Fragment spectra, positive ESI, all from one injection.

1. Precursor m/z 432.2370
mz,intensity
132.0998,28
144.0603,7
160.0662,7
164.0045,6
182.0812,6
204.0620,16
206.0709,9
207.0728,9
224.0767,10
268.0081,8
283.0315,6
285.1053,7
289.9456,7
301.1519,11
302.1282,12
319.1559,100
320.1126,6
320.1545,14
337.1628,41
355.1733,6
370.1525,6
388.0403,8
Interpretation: Unassigned. Observed at 0.6 min.

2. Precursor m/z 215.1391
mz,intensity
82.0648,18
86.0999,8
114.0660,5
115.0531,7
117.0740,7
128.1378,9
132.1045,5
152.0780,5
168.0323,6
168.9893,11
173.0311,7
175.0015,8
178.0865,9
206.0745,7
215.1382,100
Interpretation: Ion formula probably C10H19N2O3+. This scan alone may not settle the call. Observed at 0.7 min.

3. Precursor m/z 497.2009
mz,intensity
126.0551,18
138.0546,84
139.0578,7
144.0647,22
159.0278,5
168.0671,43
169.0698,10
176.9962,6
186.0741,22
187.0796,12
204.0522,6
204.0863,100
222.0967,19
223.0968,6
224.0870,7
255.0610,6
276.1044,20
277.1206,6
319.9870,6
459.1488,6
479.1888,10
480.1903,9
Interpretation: Precursor loses H2O to 479.1888. Fragments with one fitting formula: 138.0546 C7H8NO2+, 126.0551 C6H8NO2+. Observed at 0.9 min.

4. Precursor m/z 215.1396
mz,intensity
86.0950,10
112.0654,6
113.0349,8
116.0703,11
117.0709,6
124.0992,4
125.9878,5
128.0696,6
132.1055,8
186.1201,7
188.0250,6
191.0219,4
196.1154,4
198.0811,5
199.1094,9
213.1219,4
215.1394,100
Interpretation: Ion formula probably C10H19N2O3+. This scan alone may not settle the call. Observed at 0.7 min.

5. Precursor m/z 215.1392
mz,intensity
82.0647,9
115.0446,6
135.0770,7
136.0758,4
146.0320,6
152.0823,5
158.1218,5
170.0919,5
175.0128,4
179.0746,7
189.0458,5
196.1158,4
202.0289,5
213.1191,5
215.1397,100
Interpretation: Ion formula C10H19N2O3+; adduct and structure open. This scan alone may not settle the call. Observed at 0.8 min.

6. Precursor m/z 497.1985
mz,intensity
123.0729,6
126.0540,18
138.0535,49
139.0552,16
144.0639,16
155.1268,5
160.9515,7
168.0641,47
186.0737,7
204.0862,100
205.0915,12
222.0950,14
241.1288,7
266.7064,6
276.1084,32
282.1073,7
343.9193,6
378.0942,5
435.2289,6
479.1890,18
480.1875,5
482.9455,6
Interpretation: C19H33N2O13+; most likely C19H32N2O13 as [M+H]+. No structure assigned. Observed at 0.9 min.

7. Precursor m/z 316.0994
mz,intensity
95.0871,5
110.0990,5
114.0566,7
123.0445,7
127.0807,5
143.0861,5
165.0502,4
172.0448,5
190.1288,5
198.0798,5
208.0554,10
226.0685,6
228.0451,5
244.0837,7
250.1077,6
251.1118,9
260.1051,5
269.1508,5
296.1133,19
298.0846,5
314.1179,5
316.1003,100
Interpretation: Ion formula probably C11H19NNaO8+. This ion alone may not settle the call. Observed at 0.8 min.

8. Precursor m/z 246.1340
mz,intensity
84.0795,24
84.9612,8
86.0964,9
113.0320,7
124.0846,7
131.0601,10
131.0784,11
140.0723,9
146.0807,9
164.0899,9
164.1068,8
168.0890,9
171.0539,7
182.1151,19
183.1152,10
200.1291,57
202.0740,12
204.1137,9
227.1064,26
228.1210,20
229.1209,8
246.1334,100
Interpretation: Ion formula C11H20NO5+; adduct and structure open. This scan alone may not settle the call. Observed at 0.6 min.

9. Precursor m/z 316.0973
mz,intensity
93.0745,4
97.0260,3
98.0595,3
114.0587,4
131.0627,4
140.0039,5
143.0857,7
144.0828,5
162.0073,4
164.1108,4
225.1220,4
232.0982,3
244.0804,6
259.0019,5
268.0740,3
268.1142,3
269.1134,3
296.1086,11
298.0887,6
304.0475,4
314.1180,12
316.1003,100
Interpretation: Fragments with one fitting formula: 98.0595 C5H8NO+. Observed at 0.8 min.

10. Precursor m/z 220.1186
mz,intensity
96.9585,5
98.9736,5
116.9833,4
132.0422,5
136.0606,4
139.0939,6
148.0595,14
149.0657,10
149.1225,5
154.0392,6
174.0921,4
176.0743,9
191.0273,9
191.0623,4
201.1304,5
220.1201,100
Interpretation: Ion formula probably C10H14N5O+. This scan alone may not settle the call. Observed at 0.9 min.

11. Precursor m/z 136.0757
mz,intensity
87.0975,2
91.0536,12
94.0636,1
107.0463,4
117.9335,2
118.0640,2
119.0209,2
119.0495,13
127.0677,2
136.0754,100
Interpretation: Ion formula C8H10NO+; adduct and structure open. This scan alone may not settle the call. Observed at 0.6 min.
Peaks: 91.0536 = C7H7+ (CH3NO lost); 118.0640 = C8H8N+ (H2O lost); 119.0495 = C8H7O+ (NH3 lost); 136.0754 = C8H10NO+ (precursor)

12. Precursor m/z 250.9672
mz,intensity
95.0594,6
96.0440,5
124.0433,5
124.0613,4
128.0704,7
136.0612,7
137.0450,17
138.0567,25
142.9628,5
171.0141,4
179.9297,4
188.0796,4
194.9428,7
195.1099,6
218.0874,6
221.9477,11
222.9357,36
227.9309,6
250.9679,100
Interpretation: Precursor loses C2H4 to 222.9357. Observed at 1.0 min.

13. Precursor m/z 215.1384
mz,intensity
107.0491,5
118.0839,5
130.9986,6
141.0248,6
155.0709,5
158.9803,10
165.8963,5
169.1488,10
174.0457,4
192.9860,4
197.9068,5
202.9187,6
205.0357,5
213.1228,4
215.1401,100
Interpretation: Ion formula probably C10H19N2O3+. This scan alone may not settle the call. Observed at 0.8 min.

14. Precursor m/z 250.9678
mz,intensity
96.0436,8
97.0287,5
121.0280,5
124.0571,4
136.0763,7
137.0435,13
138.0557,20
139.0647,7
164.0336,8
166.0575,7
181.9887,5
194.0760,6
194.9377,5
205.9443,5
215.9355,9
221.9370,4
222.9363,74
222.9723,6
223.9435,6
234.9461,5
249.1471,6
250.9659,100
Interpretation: Precursor loses C2H4 to 222.9363. Observed at 1.1 min.

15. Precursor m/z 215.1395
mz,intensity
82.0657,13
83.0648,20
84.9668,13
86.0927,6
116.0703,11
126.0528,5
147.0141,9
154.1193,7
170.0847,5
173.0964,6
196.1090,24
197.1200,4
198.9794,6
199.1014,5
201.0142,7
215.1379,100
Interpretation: Ion formula C10H19N2O3+; adduct and structure open. This scan alone may not settle the call. Observed at 0.7 min.

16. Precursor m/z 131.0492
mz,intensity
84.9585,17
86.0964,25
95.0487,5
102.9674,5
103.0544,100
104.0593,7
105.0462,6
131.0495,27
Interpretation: Precursor loses CO to 103.0544. Fragments with one fitting formula: 103.0544 C8H7+. Observed at 1.2 min.

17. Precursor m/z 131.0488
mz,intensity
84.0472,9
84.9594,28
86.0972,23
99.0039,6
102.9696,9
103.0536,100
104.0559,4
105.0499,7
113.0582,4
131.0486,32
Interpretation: Precursor loses CO to 103.0536. Fragments with one fitting formula: 103.0536 C8H7+. Observed at 1.2 min.

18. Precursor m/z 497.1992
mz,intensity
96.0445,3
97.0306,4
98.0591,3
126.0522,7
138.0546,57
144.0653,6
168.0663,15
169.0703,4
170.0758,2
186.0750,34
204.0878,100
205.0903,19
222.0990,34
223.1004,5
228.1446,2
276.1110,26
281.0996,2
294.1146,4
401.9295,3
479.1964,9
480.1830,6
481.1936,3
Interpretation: Ion formula probably C19H33N2O13+. This scan alone may not settle the call. Observed at 1.0 min.

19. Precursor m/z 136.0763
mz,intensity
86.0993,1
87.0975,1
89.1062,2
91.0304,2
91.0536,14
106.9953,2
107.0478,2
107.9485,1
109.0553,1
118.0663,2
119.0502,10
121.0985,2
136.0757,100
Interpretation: Precursor loses NH3 to 119.0502, H2O to 118.0663, CH3NO to 91.0536. Observed at 0.6 min.

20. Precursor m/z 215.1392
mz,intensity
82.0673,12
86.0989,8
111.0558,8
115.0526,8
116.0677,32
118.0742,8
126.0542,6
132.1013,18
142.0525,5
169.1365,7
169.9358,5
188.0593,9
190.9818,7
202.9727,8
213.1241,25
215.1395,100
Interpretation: Ion formula C10H19N2O3+; adduct and structure open. This scan alone may not settle the call. Observed at 0.7 min.

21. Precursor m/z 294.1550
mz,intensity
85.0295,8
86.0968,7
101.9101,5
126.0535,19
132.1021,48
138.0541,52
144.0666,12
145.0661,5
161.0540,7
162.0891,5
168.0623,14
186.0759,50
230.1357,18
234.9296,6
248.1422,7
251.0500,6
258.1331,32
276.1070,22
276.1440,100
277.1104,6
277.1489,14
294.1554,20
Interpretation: C12H24NO7+; most likely C12H23NO7 as [M+H]+. No structure assigned. Observed at 0.7 min.
Peaks: 86.0968 = C5H12N+; 132.1021 = C6H14NO2+; 138.0541 = C7H8NO2+; 258.1331 = C12H20NO5+ (2 H2O lost); 276.1440 = C12H22NO6+ (H2O lost); 294.1554 = C12H24NO7+ (precursor)

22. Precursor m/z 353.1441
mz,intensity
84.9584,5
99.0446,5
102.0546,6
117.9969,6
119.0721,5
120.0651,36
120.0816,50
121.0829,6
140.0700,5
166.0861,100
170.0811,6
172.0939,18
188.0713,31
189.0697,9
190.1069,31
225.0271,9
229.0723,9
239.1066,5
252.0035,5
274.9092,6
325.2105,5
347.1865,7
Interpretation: Fragments with one fitting formula: 170.0811 C8H12NO3+, 166.0861 C9H12NO2+, 120.0651 C4H10NO3+, 102.0546 C4H8NO2+. Observed at 1.2 min.

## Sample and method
Species: Homo sapiens
MS platform: maXis
Study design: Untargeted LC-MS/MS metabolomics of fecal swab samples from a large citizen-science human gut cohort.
Material: feces
Clinical group: unhealthy (not otherwise specified)
Extract: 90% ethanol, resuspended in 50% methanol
Data set: AmericanGut3K dataset
Tags: Fecal
Repository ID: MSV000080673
